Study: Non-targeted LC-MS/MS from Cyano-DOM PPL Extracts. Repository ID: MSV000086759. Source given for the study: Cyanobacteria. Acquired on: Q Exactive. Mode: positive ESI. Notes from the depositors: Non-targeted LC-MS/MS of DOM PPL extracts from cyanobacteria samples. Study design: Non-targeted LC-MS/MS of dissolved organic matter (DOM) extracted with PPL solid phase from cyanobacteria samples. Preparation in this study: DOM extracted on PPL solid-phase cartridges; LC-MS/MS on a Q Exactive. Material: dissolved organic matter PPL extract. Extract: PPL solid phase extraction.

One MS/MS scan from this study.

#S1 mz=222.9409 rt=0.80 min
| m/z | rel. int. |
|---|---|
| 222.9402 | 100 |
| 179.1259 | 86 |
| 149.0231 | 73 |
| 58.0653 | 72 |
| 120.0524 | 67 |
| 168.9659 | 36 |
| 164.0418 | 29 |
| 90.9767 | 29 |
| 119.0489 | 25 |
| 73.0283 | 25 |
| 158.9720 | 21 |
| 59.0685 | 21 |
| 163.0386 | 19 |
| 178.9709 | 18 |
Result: Formula: undetermined. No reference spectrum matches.
